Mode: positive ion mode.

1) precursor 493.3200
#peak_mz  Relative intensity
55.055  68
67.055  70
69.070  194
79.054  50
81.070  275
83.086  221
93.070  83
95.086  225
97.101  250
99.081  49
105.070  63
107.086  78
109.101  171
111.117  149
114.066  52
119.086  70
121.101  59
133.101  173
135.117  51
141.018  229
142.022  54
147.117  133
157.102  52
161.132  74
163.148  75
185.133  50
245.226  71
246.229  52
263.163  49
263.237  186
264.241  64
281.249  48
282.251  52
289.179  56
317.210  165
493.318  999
Small ions: 163.148 C12H19+, 161.132 C12H17+, 157.102 C12H13+, 147.117 C11H15+, 135.117 C10H15+, 133.101 C10H13+, 121.101 C9H13+, 119.086 C9H11+, 114.066 C4H8N3O+, 111.117 C8H15+, 109.101 C8H13+, 107.086 C8H11+, 105.070 C8H9+, 99.081 C6H11O+, 97.101 C7H13+, 95.086 C7H11+, 93.070 C7H9+, 83.086 C6H11+, 81.070 C6H9+, 79.054 C6H7+, 69.070 C5H9+, 67.055 C5H7+, 55.055 C4H7+. Ranked ion formulas (unconfirmed): C25H49O7S+ (score 0.25, explains 95%). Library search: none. It comes off at 4.7 min.

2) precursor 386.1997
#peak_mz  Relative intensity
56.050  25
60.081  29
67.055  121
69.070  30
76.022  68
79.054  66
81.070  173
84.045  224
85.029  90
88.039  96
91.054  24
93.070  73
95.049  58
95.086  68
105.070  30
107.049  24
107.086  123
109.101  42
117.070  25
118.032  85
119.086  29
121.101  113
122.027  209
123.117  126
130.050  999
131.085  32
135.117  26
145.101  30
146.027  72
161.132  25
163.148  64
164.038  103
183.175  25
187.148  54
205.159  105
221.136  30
C19H32NO5S+; most likely C19H31NO5S as [M+H]+. No structure assigned. Class: Carboxylic acids and derivatives. It comes off at 4.8 min.
Fragment ions: 67.055: C5H7+ | 76.022: C2H6NS+ | 79.054: C6H7+ | 81.070: C6H9+ | 84.045: C4H6NO+ | 85.029: C4H5O2+ | 88.039: C3H6NO2+ | 93.070: C7H9+ | 95.049: C6H7O+ | 95.086: C7H11+ | 107.086: C8H11+ | 109.101: C8H13+ | 118.032: C4H8NOS+ | 121.101: C9H13+ | 122.027: C3H8NO2S+ | 123.117: C9H15+ | 130.050: C5H8NO3+ | 146.027: C5H8NO2S+ | 163.148: C12H19+ | 164.038: C5H10NO3S+ | 187.148: C14H19+ | 205.159: C14H21O+

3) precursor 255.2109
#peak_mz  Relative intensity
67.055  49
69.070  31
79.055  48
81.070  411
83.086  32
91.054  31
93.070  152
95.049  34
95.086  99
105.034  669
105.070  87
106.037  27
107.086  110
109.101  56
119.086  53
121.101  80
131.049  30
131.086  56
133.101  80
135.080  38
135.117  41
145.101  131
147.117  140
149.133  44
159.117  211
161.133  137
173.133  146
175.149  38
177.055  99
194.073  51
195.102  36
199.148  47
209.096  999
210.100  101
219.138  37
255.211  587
Tentative composition C19H27+. It comes off at 4.9 min.

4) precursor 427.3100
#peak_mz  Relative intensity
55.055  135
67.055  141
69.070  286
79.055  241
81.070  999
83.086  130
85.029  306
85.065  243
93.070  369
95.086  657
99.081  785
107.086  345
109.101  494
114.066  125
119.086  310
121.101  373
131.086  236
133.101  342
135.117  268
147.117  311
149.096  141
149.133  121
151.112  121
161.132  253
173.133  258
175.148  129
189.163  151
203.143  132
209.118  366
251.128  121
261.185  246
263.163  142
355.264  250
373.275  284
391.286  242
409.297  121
Small ions: 173.133 C13H17+, 161.132 C12H17+, 151.112 C10H15O+, 149.133 C11H17+, 147.117 C11H15+, 135.117 C10H15+, 133.101 C10H13+, 131.086 C10H11+, 121.101 C9H13+, 119.086 C9H11+, 109.101 C8H13+, 107.086 C8H11+, 95.086 C7H11+, 93.070 C7H9+, 85.065 C5H9O+, 85.029 C4H5O2+, 83.086 C6H11+, 81.070 C6H9+, 79.055 C6H7+, 69.070 C5H9+, 67.055 C5H7+, 55.055 C4H7+. Ranked ion formulas (unconfirmed): C23H44N2O3P+ (score 0.09, explains 100%). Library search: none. It comes off at 4.8 min.

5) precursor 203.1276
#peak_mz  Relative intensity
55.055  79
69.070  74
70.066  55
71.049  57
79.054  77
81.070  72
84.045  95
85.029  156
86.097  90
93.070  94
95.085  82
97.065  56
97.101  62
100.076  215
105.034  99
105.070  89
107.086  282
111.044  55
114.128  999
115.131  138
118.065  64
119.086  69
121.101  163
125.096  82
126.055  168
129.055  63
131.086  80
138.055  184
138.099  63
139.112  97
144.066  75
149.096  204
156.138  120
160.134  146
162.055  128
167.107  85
Tentative composition C10H19O4+. May be an in-source fragment. Much of the strong signal is not assigned to this ion. It comes off at 4.8 min.

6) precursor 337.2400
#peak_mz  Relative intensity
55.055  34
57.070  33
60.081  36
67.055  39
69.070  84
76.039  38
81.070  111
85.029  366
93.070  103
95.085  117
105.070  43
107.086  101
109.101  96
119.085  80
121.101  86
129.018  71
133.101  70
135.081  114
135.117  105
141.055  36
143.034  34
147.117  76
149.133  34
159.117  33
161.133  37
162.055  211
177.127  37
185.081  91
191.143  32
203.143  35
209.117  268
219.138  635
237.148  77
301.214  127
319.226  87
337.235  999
Small ions: 161.133 C12H17+, 159.117 C12H15+, 149.133 C11H17+, 147.117 C11H15+, 135.117 C10H15+, 135.081 C9H11O+, 133.101 C10H13+, 121.101 C9H13+, 119.085 C9H11+, 109.101 C8H13+, 107.086 C8H11+, 105.070 C8H9+, 95.085 C7H11+, 93.070 C7H9+, 85.029 C4H5O2+, 81.070 C6H9+, 76.039 C2H6NO2+, 69.070 C5H9+, 67.055 C5H7+, 60.081 C3H10N+, 57.070 C4H9+, 55.055 C4H7+. Often a marker: 85.029 (the acylcarnitine marker); isomers are possible. No confident formula. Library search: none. It comes off at 4.9 min.

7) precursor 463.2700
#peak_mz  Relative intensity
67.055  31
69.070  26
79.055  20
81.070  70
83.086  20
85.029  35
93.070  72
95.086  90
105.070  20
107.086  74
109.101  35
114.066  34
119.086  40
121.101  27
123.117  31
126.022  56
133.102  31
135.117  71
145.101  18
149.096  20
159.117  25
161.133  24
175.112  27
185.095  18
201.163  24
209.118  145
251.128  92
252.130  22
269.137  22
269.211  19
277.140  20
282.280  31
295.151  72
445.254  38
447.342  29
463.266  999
Small ions: 161.133 C12H17+, 159.117 C12H15+, 149.096 C10H13O+, 145.101 C11H13+, 135.117 C10H15+, 133.102 C10H13+, 123.117 C9H15+, 121.101 C9H13+, 119.086 C9H11+, 109.101 C8H13+, 107.086 C8H11+, 105.070 C8H9+, 95.086 C7H11+, 93.070 C7H9+, 85.029 C4H5O2+, 83.086 C6H11+, 81.070 C6H9+, 79.055 C6H7+, 69.070 C5H9+, 67.055 C5H7+. Ranked ion formulas (unconfirmed): C27H35N4O3+ (score 0.13, explains 82%). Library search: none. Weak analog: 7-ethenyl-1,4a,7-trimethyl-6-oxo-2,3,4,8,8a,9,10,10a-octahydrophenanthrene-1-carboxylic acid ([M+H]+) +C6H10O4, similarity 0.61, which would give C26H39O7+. It comes off at 4.7 min.

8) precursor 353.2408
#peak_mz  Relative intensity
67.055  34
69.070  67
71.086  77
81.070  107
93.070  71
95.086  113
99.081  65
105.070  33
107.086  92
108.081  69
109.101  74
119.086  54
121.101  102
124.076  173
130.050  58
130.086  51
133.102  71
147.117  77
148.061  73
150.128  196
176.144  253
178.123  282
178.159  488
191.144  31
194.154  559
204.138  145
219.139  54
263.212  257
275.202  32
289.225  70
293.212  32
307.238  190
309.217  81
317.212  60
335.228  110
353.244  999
Tentative composition C19H33N2O4+. It comes off at 4.7 min.
Fragment ions: 67.055: C5H7+ | 69.070: C5H9+ | 71.086: C5H11+ | 81.070: C6H9+ | 93.070: C7H9+ | 95.086: C7H11+ | 99.081: C6H11O+ | 105.070: C8H9+ | 107.086: C8H11+ | 108.081: C7H10N+ | 109.101: C8H13+ | 119.086: C9H11+ | 121.101: C9H13+ | 124.076: C7H10NO+ | 130.050: C5H8NO3+ | 130.086: C6H12NO2+ | 133.102: C10H13+ | 147.117: C11H15+ | 148.061: C5H10NO4+ | 150.128: C10H16N+ | 176.144: C12H18N+ | 178.123: C11H16NO+ | 178.159: C12H20N+ | 191.144: C13H19O+ | 194.154: C12H20NO+ | 204.138: C13H18NO+ | 219.139: C14H19O2+ | 263.212: C16H27N2O+ (C3H6O3 lost) | 275.202: C18H27O2+ (CH6N2O2 lost) | 293.212: C18H29O3+ (CH4N2O lost) | 307.238: C18H31N2O2+ (CH2O2 lost) | 309.217: C17H29N2O3+ (C2H4O lost) | 353.244: C19H33N2O4+ (precursor)

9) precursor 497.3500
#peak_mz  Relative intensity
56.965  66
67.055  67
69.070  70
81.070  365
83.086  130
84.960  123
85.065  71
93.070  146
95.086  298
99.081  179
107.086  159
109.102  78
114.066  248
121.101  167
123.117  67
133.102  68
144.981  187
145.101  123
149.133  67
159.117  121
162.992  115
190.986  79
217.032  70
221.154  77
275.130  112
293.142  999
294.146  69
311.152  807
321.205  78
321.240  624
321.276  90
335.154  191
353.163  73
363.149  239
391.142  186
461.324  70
Small ions: 159.117 C12H15+, 149.133 C11H17+, 145.101 C11H13+, 133.102 C10H13+, 123.117 C9H15+, 121.101 C9H13+, 109.102 C8H13+, 107.086 C8H11+, 95.086 C7H11+, 93.070 C7H9+, 85.065 C5H9O+, 83.086 C6H11+, 81.070 C6H9+, 69.070 C5H9+, 67.055 C5H7+. No confident formula. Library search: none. It comes off at 4.8 min.

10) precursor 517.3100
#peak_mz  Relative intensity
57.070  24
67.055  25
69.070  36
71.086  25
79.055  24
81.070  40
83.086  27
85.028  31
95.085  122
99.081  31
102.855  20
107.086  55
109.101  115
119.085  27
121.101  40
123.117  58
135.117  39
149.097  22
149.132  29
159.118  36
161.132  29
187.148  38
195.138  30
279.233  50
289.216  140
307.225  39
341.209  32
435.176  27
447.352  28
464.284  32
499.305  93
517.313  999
Small ions: 161.132 C12H17+, 159.118 C12H15+, 149.132 C11H17+, 149.097 C10H13O+, 135.117 C10H15+, 123.117 C9H15+, 121.101 C9H13+, 119.085 C9H11+, 109.101 C8H13+, 107.086 C8H11+, 99.081 C6H11O+, 95.085 C7H11+, 85.028 C4H5O2+, 83.086 C6H11+, 81.070 C6H9+, 79.055 C6H7+, 71.086 C5H11+, 69.070 C5H9+, 67.055 C5H7+, 57.070 C4H9+. No confident formula. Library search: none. It comes off at 4.8 min.

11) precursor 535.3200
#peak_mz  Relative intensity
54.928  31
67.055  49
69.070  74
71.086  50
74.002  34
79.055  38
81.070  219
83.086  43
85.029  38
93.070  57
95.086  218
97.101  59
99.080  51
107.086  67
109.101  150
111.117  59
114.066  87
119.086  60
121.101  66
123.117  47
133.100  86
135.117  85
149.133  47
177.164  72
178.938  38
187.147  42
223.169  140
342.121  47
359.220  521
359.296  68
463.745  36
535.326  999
Small ions: 149.133 C11H17+, 135.117 C10H15+, 133.100 C10H13+, 123.117 C9H15+, 121.101 C9H13+, 119.086 C9H11+, 111.117 C8H15+, 109.101 C8H13+, 107.086 C8H11+, 97.101 C7H13+, 95.086 C7H11+, 93.070 C7H9+, 85.029 C4H5O2+, 83.086 C6H11+, 81.070 C6H9+, 79.055 C6H7+, 71.086 C5H11+, 69.070 C5H9+, 67.055 C5H7+. Ranked ion formulas (unconfirmed): C25H47N2O10+ (score 0.08, explains 95%). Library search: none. It comes off at 4.7 min.

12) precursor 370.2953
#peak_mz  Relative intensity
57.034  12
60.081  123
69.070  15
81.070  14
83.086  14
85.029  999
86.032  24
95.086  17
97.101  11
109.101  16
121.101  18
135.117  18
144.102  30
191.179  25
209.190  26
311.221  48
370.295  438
C21H40NO4+; most likely C21H40NO4 as [M]+. No structure assigned. Class: Fatty Acyls. It comes off at 4.9 min.
Fragment ions: 60.081: C3H10N+ | 85.029: C4H5O2+ | 311.221: C18H31O4+ (C3H9N lost) | 370.295: C21H40NO4+ (precursor)

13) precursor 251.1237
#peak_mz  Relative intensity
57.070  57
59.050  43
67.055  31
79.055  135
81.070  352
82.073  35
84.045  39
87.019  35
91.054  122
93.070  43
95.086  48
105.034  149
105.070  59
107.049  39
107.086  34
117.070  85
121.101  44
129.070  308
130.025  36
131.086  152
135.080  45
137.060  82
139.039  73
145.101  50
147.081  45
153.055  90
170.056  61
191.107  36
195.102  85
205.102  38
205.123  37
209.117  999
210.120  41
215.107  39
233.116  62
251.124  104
Small ions: 81.070 C6H9+, 79.055 C6H7+, 57.070 C4H9+. No confident formula. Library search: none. It comes off at 4.9 min.

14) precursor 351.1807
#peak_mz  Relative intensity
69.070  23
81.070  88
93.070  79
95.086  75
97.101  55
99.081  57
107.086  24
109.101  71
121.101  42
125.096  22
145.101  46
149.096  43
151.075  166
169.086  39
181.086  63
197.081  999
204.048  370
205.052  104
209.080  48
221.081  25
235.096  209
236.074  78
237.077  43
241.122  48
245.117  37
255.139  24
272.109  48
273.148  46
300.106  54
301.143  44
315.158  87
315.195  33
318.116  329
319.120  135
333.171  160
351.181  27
Tentative composition C19H27O6+. It comes off at 4.8 min.
Fragment ions: 81.070: C6H9+ | 93.070: C7H9+ | 95.086: C7H11+ | 97.101: C7H13+ | 99.081: C6H11O+ | 109.101: C8H13+ | 121.101: C9H13+ | 145.101: C11H13+ | 149.096: C10H13O+ | 151.075: C9H11O2+ | 181.086: C10H13O3+ | 197.081: C10H13O4+ | 209.080: C11H13O4+ | 235.096: C13H15O4+ | 237.077: C12H13O5+ | 241.122: C16H17O2+ | 273.148: C17H21O3+ (C2H6O3 lost) | 301.143: C18H21O4+ (CH6O2 lost) | 315.158: C19H23O4+ (2 H2O lost) | 333.171: C19H25O5+ (H2O lost) | 351.181: C19H27O6+ (precursor)

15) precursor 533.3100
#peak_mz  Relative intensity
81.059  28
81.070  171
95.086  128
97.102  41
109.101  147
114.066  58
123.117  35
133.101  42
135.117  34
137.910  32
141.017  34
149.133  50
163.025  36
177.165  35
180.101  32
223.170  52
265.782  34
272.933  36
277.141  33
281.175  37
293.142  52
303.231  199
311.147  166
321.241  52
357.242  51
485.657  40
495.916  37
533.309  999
Tentative composition C30H45O8+. It comes off at 4.8 min.
Fragment ions: 81.070: C6H9+ | 95.086: C7H11+ | 97.102: C7H13+ | 109.101: C8H13+ | 123.117: C9H15+ | 133.101: C10H13+ | 135.117: C10H15+ | 149.133: C11H17+ | 177.165: C13H21+ | 223.170: C14H23O2+ | 281.175: C16H25O4+ | 303.231: C20H31O2+ | 357.242: C23H33O3+ | 533.309: C30H45O8+ (precursor)

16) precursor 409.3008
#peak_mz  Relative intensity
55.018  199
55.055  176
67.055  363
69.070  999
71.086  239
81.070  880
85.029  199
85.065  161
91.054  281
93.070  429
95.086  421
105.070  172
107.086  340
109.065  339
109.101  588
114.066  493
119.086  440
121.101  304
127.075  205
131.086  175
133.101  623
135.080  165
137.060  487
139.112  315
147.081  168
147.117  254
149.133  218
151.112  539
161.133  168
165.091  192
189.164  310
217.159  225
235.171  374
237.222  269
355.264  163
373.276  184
Small ions: 161.133 C12H17+, 151.112 C10H15O+, 149.133 C11H17+, 147.117 C11H15+, 133.101 C10H13+, 131.086 C10H11+, 121.101 C9H13+, 119.086 C9H11+, 109.101 C8H13+, 107.086 C8H11+, 105.070 C8H9+, 95.086 C7H11+, 93.070 C7H9+, 91.054 C7H7+, 85.065 C5H9O+, 85.029 C4H5O2+, 81.070 C6H9+, 71.086 C5H11+, 69.070 C5H9+, 67.055 C5H7+, 55.055 C4H7+, 55.018 C3H3O+. Often a marker: 91.054 (benzyl or tropylium); isomers are possible. No confident formula. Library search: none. It comes off at 4.9 min.

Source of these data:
Sample origin: Homo sapiens
Instrument: Q Exactive
Clinical group: healthy
Extract: methanol
Method: C18 positive ESI, Q Exactive
Material: urine
Project: Amerindians UrbanizationGradient
